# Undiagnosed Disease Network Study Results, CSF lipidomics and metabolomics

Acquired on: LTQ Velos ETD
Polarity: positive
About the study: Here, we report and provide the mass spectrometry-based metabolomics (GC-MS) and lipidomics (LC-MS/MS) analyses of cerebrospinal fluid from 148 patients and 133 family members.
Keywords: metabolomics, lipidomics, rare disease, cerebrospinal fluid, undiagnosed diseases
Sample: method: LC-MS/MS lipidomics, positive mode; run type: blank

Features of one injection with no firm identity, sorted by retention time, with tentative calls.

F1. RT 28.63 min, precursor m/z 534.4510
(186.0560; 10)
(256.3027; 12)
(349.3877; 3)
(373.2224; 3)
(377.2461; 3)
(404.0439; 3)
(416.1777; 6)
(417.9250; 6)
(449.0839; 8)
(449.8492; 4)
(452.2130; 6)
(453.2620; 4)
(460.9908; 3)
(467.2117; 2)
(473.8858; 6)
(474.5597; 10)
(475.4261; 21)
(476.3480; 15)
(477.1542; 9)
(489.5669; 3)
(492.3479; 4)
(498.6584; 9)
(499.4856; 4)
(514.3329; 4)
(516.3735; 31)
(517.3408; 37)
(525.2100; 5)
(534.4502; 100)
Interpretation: Ion formula probably C33H60NO4+. A better scan would help confirm this.

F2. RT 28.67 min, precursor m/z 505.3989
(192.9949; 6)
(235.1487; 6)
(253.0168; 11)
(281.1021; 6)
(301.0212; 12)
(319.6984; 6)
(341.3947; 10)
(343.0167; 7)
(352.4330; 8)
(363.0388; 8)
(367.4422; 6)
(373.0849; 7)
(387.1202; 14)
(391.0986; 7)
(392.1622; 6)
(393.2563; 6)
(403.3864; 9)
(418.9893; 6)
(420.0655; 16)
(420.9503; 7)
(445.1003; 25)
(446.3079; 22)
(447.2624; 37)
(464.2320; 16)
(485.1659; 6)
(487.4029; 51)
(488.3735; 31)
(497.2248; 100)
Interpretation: Ion formula probably C30H53N2O4+. A better scan would help confirm this. Some main peaks are unassigned, so the spectrum may be mixed.

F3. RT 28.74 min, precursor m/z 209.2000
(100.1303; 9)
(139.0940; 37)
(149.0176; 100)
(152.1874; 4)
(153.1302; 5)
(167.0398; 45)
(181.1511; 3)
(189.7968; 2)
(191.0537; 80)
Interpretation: Likely siloxane background ion. A better scan would help confirm this.
